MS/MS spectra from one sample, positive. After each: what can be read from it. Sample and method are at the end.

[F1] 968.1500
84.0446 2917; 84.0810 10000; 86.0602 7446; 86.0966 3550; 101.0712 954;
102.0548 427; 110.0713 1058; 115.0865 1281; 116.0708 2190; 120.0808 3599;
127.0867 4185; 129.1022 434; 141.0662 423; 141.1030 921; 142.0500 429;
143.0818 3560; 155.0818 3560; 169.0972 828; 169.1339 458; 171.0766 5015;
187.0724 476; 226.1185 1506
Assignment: Fragments with one fitting formula: 171.0766 C7H11N2O3+, 155.0818 C7H11N2O2+, 143.0818 C6H11N2O2+, 141.1030 C7H13N2O+, 127.0867 C6H11N2O+, 120.0808 C8H10N+, 116.0708 C5H10NO2+, 115.0865 C5H11N2O+, 110.0713 C5H8N3+, 101.0712 C4H9N2O+, 86.0966 C5H12N+, 86.0602 C4H8NO+, 84.0810 C5H10N+, 84.0446 C4H6NO+. Eluted at 7.8 min.

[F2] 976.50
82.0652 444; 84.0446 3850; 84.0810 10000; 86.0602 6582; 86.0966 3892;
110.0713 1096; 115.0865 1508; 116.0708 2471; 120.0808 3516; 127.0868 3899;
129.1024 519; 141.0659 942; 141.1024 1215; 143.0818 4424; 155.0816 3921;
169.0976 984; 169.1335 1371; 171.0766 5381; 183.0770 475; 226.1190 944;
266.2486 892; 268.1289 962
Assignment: Fragments with one fitting formula: 171.0766 C7H11N2O3+, 169.0976 C8H13N2O2+, 155.0816 C7H11N2O2+, 143.0818 C6H11N2O2+, 141.1024 C7H13N2O+, 141.0659 C6H9N2O2+, 129.1024 C6H13N2O+, 127.0868 C6H11N2O+, 120.0808 C8H10N+, 116.0708 C5H10NO2+, 115.0865 C5H11N2O+, 110.0713 C5H8N3+, 86.0966 C5H12N+, 86.0602 C4H8NO+, 84.0810 C5H10N+, 84.0446 C4H6NO+. Eluted at 7.8 min.

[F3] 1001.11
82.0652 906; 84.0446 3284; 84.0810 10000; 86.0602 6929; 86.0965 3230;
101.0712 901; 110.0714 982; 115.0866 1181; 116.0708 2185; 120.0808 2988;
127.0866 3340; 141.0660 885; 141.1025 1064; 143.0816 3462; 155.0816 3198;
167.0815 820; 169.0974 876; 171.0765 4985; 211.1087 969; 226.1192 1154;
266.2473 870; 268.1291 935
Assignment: Fragments with one fitting formula: 171.0765 C7H11N2O3+, 169.0974 C8H13N2O2+, 155.0816 C7H11N2O2+, 143.0816 C6H11N2O2+, 141.1025 C7H13N2O+, 141.0660 C6H9N2O2+, 127.0866 C6H11N2O+, 120.0808 C8H10N+, 116.0708 C5H10NO2+, 115.0866 C5H11N2O+, 110.0714 C5H8N3+, 101.0712 C4H9N2O+, 86.0965 C5H12N+, 86.0602 C4H8NO+, 84.0810 C5H10N+, 84.0446 C4H6NO+, 82.0652 C5H8N+. Eluted at 7.7 min.

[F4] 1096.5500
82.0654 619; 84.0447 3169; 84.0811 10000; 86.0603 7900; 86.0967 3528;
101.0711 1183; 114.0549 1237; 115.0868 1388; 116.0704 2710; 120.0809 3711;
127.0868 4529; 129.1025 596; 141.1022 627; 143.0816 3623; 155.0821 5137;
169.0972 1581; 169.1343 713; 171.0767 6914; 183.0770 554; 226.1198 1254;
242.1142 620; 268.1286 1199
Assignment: Fragments with one fitting formula: 171.0767 C7H11N2O3+, 169.1343 C9H17N2O+, 155.0821 C7H11N2O2+, 143.0816 C6H11N2O2+, 141.1022 C7H13N2O+, 129.1025 C6H13N2O+, 127.0868 C6H11N2O+, 120.0809 C8H10N+, 116.0704 C5H10NO2+, 115.0868 C5H11N2O+, 114.0549 C5H8NO2+, 101.0711 C4H9N2O+, 86.0967 C5H12N+, 86.0603 C4H8NO+, 84.0811 C5H10N+, 84.0447 C4H6NO+, 82.0654 C5H8N+. Eluted at 7.7 min.

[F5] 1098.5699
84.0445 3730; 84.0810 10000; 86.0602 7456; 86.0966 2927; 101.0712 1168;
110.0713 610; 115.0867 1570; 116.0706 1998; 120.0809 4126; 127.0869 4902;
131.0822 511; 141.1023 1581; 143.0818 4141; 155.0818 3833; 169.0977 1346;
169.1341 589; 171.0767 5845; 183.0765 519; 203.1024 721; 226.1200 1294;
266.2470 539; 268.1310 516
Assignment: Fragments with one fitting formula: 171.0767 C7H11N2O3+, 169.1341 C9H17N2O+, 169.0977 C8H13N2O2+, 155.0818 C7H11N2O2+, 143.0818 C6H11N2O2+, 141.1023 C7H13N2O+, 131.0822 C5H11N2O2+, 127.0869 C6H11N2O+, 120.0809 C8H10N+, 116.0706 C5H10NO2+, 115.0867 C5H11N2O+, 110.0713 C5H8N3+, 101.0712 C4H9N2O+, 86.0966 C5H12N+, 86.0602 C4H8NO+, 84.0810 C5H10N+, 84.0445 C4H6NO+. Eluted at 7.8 min.

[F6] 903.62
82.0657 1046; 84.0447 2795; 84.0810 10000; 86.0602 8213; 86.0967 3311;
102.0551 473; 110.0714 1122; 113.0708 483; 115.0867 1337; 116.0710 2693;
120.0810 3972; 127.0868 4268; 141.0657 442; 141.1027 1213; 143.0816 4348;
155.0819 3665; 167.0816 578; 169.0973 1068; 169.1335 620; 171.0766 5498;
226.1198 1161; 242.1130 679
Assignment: Fragments with one fitting formula: 171.0766 C7H11N2O3+, 169.0973 C8H13N2O2+, 167.0816 C8H11N2O2+, 155.0819 C7H11N2O2+, 143.0816 C6H11N2O2+, 141.1027 C7H13N2O+, 127.0868 C6H11N2O+, 120.0810 C8H10N+, 116.0710 C5H10NO2+, 115.0867 C5H11N2O+, 110.0714 C5H8N3+, 86.0967 C5H12N+, 86.0602 C4H8NO+, 84.0810 C5H10N+, 84.0447 C4H6NO+, 82.0657 C5H8N+. Eluted at 7.8 min.

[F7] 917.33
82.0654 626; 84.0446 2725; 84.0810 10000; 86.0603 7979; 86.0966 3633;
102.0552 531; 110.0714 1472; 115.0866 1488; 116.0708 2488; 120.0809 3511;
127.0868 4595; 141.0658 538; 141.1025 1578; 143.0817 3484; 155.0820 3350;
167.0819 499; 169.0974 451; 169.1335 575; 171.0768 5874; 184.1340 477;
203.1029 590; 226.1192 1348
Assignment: Fragments with one fitting formula: 171.0768 C7H11N2O3+, 155.0820 C7H11N2O2+, 143.0817 C6H11N2O2+, 141.1025 C7H13N2O+, 141.0658 C6H9N2O2+, 127.0868 C6H11N2O+, 120.0809 C8H10N+, 116.0708 C5H10NO2+, 115.0866 C5H11N2O+, 110.0714 C5H8N3+, 102.0552 C4H8NO2+, 86.0966 C5H12N+, 86.0603 C4H8NO+, 84.0810 C5H10N+, 84.0446 C4H6NO+, 82.0654 C5H8N+. Eluted at 7.8 min.

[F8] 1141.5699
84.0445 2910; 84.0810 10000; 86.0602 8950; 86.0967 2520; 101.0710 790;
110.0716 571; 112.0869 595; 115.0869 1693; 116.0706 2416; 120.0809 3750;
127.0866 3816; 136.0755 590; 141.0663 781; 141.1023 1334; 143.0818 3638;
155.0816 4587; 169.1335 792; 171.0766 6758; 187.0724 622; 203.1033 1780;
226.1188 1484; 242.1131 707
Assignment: Fragments with one fitting formula: 171.0766 C7H11N2O3+, 155.0816 C7H11N2O2+, 143.0818 C6H11N2O2+, 141.1023 C7H13N2O+, 141.0663 C6H9N2O2+, 127.0866 C6H11N2O+, 120.0809 C8H10N+, 116.0706 C5H10NO2+, 115.0869 C5H11N2O+, 112.0869 C5H10N3+, 110.0716 C5H8N3+, 101.0710 C4H9N2O+, 86.0967 C5H12N+, 86.0602 C4H8NO+, 84.0810 C5H10N+, 84.0445 C4H6NO+. Eluted at 7.8 min.

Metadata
Source given for the study: environmental samples
Mass spectrometer: Q Exactive
Study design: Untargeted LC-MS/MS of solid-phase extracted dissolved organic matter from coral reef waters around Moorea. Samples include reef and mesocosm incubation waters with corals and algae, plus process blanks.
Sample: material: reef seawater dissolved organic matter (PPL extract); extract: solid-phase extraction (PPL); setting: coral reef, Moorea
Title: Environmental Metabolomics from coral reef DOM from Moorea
